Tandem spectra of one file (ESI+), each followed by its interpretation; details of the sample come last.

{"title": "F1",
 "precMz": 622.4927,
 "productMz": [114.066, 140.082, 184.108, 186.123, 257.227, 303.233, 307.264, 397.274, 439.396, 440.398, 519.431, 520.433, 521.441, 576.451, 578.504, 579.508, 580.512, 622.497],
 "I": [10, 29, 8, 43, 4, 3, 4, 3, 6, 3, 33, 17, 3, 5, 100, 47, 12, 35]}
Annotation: Mass differences fit CO2 to 578.504. Small ions: 140.082 C6H10N3O+, 114.066 C4H8N3O+. Retention 1092 s.

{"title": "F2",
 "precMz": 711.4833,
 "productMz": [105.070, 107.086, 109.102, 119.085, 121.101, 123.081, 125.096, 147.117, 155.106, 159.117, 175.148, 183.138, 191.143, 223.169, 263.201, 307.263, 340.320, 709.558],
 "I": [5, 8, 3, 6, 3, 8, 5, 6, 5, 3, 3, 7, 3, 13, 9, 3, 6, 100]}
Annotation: Small ions: 125.096 C8H13O+, 119.085 C9H11+, 107.086 C8H11+, 105.070 C8H9+. Retention 1092 s.

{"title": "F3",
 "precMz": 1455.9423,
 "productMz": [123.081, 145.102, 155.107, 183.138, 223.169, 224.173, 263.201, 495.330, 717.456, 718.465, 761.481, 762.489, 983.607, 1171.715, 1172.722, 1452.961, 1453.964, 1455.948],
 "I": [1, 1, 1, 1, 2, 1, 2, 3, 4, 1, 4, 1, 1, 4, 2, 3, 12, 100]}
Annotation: Small ions: 155.107 C9H15O2+, 145.102 C11H13+, 123.081 C8H11O+. Retention 1092 s.

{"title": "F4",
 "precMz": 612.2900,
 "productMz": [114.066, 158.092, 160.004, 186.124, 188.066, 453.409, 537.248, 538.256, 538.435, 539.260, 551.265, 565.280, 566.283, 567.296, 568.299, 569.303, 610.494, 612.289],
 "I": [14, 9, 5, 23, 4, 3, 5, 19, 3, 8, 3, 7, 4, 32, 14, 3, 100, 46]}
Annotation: Small ions: 158.092 C6H12N3O2+, 114.066 C4H8N3O+. Retention 1093 s.

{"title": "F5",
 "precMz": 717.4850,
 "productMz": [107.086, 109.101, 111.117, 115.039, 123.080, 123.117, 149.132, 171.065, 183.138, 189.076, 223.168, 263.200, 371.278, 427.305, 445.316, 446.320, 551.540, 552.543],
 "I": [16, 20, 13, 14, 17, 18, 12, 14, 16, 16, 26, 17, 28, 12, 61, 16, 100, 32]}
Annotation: Small ions: 123.117 C9H15+, 115.039 C5H7O3+, 111.117 C8H15+, 109.101 C8H13+, 107.086 C8H11+. Retention 1097 s.

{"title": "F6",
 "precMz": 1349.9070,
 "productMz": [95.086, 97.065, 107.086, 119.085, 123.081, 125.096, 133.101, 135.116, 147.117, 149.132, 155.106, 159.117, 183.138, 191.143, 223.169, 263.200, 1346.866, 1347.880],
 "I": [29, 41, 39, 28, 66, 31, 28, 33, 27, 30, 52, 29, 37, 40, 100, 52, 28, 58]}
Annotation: Small ions: 133.101 C10H13+, 125.096 C8H13O+, 119.085 C9H11+, 107.086 C8H11+, 97.065 C6H9O+, 95.086 C7H11+. Retention 1098 s.

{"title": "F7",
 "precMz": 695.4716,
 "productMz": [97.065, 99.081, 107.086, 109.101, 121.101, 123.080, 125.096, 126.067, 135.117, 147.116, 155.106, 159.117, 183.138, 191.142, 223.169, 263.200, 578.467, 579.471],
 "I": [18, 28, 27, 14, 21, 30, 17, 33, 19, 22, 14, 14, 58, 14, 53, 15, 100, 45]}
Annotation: Small ions: 159.117 C12H15+, 135.117 C10H15+, 126.067 C5H8N3O+, 121.101 C9H13+, 109.101 C8H13+, 107.086 C8H11+, 99.081 C6H11O+, 97.065 C6H9O+. Retention 1099 s.

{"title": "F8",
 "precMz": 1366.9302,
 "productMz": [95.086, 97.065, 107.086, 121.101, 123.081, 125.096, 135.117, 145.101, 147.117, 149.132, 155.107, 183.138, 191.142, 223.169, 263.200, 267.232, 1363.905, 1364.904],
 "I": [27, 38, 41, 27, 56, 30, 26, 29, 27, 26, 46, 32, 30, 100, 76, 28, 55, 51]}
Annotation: Small ions: 147.117 C11H15+, 145.101 C11H13+, 121.101 C9H13+, 107.086 C8H11+, 97.065 C6H9O+, 95.086 C7H11+. Retention 1107 s.

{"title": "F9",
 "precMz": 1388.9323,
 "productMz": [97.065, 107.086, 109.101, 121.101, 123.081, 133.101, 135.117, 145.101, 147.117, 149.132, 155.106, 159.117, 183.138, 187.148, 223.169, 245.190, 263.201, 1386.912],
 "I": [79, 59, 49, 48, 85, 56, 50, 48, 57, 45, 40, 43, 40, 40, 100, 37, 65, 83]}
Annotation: Small ions: 149.132 C11H17+, 147.117 C11H15+, 145.101 C11H13+, 135.117 C10H15+, 121.101 C9H13+, 109.101 C8H13+, 107.086 C8H11+, 97.065 C6H9O+. Retention 1109 s.

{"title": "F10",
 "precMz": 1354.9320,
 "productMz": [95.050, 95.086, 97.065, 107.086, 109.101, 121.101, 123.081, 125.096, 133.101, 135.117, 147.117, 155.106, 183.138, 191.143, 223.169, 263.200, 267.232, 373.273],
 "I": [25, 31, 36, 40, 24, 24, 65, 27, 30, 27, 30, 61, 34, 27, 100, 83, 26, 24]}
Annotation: Best ion formula, uncertain: C74H132NO20+. Retention 1113 s.
Peak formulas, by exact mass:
267.232 C17H31O2+
191.143 C13H19O+
183.138 C11H19O2+
155.106 C9H15O2+
147.117 C11H15+
135.117 C10H15+
133.101 C10H13+
125.096 C8H13O+
123.081 C8H11O+
121.101 C9H13+
109.101 C8H13+
107.086 C8H11+
97.065 C6H9O+
95.086 C7H11+
95.050 C6H7O+

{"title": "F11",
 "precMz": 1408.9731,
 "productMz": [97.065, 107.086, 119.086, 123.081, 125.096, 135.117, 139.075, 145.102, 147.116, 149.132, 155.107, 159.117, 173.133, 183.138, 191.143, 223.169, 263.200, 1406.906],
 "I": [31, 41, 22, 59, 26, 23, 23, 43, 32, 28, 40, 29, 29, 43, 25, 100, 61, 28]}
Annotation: Best ion formula, uncertain: C78H138NO20+. Retention 1114 s.
Chance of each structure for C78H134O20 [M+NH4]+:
COC1CC(C)OC(CCC(C)C(O)C(C)C2OC(=O)C=CC(C)=CCC(O)CC3CCCC(CC(OC)C(C)C(O)CC(O)C(C)C(C(C)C(O)C(C)CCC4CC(OC)CC(C)O4)OC(=O)C=CC(C)=CCC(O)CC4C=CCC(CC(OC)C(C)C(O)CC(O)C2C)O4)O3)C1, p=0.18
not listed, p=0.82
Peak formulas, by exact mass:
223.169 C14H23O2+
191.143 C13H19O+
183.138 C11H19O2+
173.133 C13H17+
159.117 C12H15+
155.107 C9H15O2+
149.132 C11H17+
145.102 C11H13+
139.075 C8H11O2+
135.117 C10H15+
125.096 C8H13O+
123.081 C8H11O+
119.086 C9H11+
107.086 C8H11+
97.065 C6H9O+

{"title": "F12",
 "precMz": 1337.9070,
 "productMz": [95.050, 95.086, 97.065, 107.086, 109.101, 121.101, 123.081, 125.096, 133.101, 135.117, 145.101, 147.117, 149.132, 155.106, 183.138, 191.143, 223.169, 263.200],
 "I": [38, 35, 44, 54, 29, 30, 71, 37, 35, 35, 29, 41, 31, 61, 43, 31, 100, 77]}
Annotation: Best ion formula, uncertain: C74H129O20+. This ion alone may not settle the call. Retention 1118 s.
Peak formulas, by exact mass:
183.138 C11H19O2+
155.106 C9H15O2+
149.132 C11H17+
147.117 C11H15+
145.101 C11H13+
135.117 C10H15+
133.101 C10H13+
125.096 C8H13O+
123.081 C8H11O+
121.101 C9H13+
109.101 C8H13+
107.086 C8H11+
97.065 C6H9O+
95.086 C7H11+
95.050 C6H7O+

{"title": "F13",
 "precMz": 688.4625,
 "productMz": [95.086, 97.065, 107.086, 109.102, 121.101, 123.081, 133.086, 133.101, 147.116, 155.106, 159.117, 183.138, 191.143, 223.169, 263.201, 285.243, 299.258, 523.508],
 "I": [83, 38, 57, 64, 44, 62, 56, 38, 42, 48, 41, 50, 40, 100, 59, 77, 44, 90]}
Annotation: Small ions: 159.117 C12H15+, 133.101 C10H13+, 123.081 C8H11O+, 121.101 C9H13+, 109.102 C8H13+, 107.086 C8H11+, 97.065 C6H9O+, 95.086 C7H11+. Retention 1120 s.

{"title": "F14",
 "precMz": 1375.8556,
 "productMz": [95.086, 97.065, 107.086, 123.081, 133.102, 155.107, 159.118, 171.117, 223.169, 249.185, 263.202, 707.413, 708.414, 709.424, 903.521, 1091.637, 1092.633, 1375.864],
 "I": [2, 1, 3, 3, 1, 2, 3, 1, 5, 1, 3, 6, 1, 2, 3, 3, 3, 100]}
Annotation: Best ion formula, uncertain: C74H128KO20+. This ion alone may not settle the call. Retention 1120 s.
Peak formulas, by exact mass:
1375.864 C74H128KO20+ (precursor)
1091.637 C57H96KO17+
903.521 C42H79O20+
263.202 C17H27O2+
223.169 C14H23O2+
171.117 C13H15+
159.118 C12H15+
155.107 C9H15O2+
133.102 C10H13+
123.081 C8H11O+
107.086 C8H11+
97.065 C6H9O+
95.086 C7H11+

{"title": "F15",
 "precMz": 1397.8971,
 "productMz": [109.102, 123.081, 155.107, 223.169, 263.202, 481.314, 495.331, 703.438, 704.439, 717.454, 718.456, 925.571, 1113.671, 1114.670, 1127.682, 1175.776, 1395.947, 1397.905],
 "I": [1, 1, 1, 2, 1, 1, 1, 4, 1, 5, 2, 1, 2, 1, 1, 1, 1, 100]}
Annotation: Best ion formula, uncertain: C77H130NaO20+. A better scan would help confirm this. Retention 1121 s.

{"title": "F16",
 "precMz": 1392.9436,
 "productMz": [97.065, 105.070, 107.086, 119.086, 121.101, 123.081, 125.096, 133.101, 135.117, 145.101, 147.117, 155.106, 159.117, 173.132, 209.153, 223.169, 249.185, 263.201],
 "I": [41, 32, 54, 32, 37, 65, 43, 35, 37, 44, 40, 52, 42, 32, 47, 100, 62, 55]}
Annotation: Best ion formula, uncertain: C77H134NO20+. Retention 1121 s.
Peak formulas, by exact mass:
263.201 C17H27O2+
173.132 C13H17+
159.117 C12H15+
155.106 C9H15O2+
147.117 C11H15+
145.101 C11H13+
135.117 C10H15+
133.101 C10H13+
125.096 C8H13O+
123.081 C8H11O+
121.101 C9H13+
119.086 C9H11+
107.086 C8H11+
105.070 C8H9+
97.065 C6H9O+

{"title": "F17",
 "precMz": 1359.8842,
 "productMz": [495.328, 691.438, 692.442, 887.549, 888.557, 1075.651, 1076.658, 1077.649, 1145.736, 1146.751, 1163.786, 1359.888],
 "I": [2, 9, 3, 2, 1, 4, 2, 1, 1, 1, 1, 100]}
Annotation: Best ion formula, uncertain: C74H128NaO20+. Retention 1123 s.

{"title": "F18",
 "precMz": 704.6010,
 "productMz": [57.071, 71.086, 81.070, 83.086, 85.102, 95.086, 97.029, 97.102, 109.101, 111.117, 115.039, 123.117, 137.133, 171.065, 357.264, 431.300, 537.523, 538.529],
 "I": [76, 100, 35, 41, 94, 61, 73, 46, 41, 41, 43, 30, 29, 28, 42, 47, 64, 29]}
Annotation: Tentatively CCCCCCC(C)CCCCCCCCCOCC(COC1C(O)C(O)C(O)C1O)OC(=O)CCCCCCCCCCC(C)CC or a related isomer (C40H78O8, [M+NH4]+). Retention 1123 s.
Peak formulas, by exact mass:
357.264 C20H37O5+
171.065 C8H11O4+
137.133 C10H17+
123.117 C9H15+
115.039 C5H7O3+
111.117 C8H15+
109.101 C8H13+
97.102 C7H13+
97.029 C5H5O2+
95.086 C7H11+
85.102 C6H13+
83.086 C6H11+
81.070 C6H9+
71.086 C5H11+
57.071 C4H9+

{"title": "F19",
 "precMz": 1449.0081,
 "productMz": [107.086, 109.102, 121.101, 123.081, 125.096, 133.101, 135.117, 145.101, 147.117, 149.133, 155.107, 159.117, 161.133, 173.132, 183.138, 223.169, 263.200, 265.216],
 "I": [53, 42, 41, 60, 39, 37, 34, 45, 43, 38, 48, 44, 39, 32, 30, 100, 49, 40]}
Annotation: Small ions: 161.133 C12H17+, 149.133 C11H17+, 147.117 C11H15+, 135.117 C10H15+, 133.101 C10H13+, 125.096 C8H13O+, 121.101 C9H13+, 109.102 C8H13+, 107.086 C8H11+. Retention 1127 s.

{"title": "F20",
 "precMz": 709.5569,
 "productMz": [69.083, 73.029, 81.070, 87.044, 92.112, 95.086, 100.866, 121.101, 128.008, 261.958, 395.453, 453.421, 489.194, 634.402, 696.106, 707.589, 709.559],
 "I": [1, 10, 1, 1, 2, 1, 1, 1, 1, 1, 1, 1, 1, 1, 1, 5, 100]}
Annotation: Best ion formula, uncertain: C40H78NaO8+. This ion alone may not settle the call. Retention 1127 s.
Peak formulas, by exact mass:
709.559 C40H78NaO8+ (precursor)
121.101 C9H13+
95.086 C7H11+
87.044 C4H7O2+
81.070 C6H9+
73.029 C3H5O2+

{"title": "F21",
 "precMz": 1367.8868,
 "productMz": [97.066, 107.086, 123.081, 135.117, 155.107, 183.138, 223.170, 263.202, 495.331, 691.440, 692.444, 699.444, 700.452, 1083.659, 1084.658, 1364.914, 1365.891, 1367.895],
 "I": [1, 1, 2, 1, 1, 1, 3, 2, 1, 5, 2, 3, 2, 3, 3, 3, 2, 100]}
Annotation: Small ions: 135.117 C10H15+, 123.081 C8H11O+, 107.086 C8H11+, 97.066 C6H9O+. Retention 1128 s.

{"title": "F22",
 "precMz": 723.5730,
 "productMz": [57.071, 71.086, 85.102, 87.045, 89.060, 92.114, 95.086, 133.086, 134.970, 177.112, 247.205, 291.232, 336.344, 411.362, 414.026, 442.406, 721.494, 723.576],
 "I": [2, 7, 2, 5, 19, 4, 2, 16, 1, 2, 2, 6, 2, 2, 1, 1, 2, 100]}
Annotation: Ion C41H80NaO8+, likely [M+Na]+ of C41H80O8; structure open. This ion alone may not settle the call. Retention 1129 s.
Peak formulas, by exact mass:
723.576 C41H80NaO8+ (precursor)
291.232 C19H31O2+
247.205 C15H28NaO+
95.086 C7H11+
87.045 C4H7O2+
85.102 C6H13+
71.086 C5H11+
57.071 C4H9+

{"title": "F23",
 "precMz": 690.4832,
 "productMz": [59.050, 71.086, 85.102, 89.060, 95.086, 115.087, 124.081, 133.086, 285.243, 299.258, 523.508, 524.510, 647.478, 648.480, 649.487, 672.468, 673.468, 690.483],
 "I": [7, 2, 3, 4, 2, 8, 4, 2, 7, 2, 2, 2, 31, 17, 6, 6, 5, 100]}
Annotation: Small ions: 115.087 C5H11N2O+, 95.086 C7H11+, 89.060 C4H9O2+, 85.102 C6H13+, 71.086 C5H11+, 59.050 C3H7O+. Retention 1133 s.

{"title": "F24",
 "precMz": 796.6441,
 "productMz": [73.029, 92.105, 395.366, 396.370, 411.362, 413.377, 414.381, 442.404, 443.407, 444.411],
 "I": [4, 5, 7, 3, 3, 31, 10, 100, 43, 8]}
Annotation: Best ion formula, uncertain: C50H86NO6+. A better scan would help confirm this. Retention 1135 s.

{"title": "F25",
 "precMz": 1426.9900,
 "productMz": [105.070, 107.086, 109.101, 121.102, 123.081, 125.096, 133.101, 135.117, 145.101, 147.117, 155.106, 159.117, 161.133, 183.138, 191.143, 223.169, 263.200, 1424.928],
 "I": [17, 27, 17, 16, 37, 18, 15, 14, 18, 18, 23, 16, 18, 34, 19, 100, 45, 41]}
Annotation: Small ions: 161.133 C12H17+, 159.117 C12H15+, 147.117 C11H15+, 145.101 C11H13+, 135.117 C10H15+, 133.101 C10H13+, 121.102 C9H13+, 109.101 C8H13+, 107.086 C8H11+, 105.070 C8H9+. Retention 1136 s.

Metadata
Sample origin: Theonella swinhoei
MS platform: Q Exactive
Preparation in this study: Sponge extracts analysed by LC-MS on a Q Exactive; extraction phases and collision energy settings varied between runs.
Material: sponge tissue
Dataset: Theonella swinhoei (white chemotype)
Accession: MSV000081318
